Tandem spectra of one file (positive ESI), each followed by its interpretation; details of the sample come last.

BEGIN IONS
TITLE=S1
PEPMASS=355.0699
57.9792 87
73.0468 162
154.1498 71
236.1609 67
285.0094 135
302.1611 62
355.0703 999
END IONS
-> Reads as siloxane background ion. A better scan would help confirm this. RT = 25.8 min Energy setting: 21.

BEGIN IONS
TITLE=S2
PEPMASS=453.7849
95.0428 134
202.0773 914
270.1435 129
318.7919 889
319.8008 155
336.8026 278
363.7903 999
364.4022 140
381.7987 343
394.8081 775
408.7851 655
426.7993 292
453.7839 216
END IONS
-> Reads as inorganic or metal-containing ion. RT = 25.7 min Energy setting: 21.

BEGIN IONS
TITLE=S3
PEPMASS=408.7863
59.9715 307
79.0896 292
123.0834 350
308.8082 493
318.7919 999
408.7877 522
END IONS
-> Reads as inorganic or metal-containing ion. RT = 25.8 min Energy setting: 21.

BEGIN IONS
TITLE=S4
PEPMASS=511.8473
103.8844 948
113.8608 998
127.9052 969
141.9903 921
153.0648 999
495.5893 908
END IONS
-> Reads as inorganic or metal-containing ion. RT = 25.7 min Energy setting: 21.

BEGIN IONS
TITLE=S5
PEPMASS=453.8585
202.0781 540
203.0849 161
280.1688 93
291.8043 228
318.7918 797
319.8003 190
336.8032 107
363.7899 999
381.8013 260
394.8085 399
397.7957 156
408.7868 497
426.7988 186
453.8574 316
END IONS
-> Reads as inorganic or metal-containing ion. The spectrum may be mixed. RT = 25.8 min Energy setting: 21.

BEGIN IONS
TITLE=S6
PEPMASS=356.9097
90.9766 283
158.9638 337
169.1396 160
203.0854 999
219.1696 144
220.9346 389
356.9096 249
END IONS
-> Reads as inorganic or metal-containing ion. RT = 25.8 min Energy setting: 21.

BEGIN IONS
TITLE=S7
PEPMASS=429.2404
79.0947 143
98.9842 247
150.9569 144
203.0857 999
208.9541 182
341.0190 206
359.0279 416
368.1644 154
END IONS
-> Reads as siloxane background ion. A better scan would help confirm this. The spectrum may be mixed. RT = 25.7 min Energy setting: 21.

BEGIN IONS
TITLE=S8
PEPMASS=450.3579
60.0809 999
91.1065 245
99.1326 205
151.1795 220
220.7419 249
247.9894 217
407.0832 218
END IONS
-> Tentative composition C27H48NO4+. Much of the strong signal is not assigned to this ion. RT = 25.8 min Energy setting: 21.

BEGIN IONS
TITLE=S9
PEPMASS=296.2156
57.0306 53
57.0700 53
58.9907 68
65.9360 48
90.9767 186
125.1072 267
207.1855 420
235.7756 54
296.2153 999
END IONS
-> Formula: undetermined. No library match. RT = 25.7 min Energy setting: 21.

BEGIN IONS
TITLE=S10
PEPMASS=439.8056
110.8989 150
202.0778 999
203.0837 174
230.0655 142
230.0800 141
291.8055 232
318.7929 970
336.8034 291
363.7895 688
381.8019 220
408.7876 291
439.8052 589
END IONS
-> Reads as inorganic or metal-containing ion. RT = 25.8 min Energy setting: 21.

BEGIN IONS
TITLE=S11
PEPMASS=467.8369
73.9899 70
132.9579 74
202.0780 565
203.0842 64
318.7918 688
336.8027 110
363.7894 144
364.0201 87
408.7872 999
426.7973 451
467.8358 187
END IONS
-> Reads as inorganic or metal-containing ion. RT = 25.7 min Energy setting: 21.

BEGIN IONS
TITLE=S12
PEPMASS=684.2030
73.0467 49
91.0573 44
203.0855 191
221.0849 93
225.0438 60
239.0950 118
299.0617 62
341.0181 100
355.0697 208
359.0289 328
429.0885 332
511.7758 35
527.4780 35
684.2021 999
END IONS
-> Reads as siloxane background ion. RT = 25.8 min Energy setting: 21.

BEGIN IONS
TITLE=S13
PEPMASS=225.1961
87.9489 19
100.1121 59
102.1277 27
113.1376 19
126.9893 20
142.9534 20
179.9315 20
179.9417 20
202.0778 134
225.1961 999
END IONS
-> Composition C13H25N2O+; not identified further. A better scan would help confirm this. RT = 25.8 min Energy setting: 21.

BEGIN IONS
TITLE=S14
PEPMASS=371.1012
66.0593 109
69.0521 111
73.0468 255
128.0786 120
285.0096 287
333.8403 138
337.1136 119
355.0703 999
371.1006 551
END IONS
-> Reads as siloxane background ion. RT = 25.8 min Energy setting: 21.

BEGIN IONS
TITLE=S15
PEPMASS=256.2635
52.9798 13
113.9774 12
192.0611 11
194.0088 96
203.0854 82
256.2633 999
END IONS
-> Tentative composition C16H34NO+. RT = 25.7 min Energy setting: 21.

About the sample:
Organism: Homo sapiens; human cytomegalovirus
Instrument: Thermo Orbitrap Exploris 240
Treatment: HCMV infection with vehicle (water)
Strain: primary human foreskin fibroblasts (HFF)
Material: cultured primary fibroblast cells
Time: 72 hours post infection
Method: positive mode, reversed phase C18
Sample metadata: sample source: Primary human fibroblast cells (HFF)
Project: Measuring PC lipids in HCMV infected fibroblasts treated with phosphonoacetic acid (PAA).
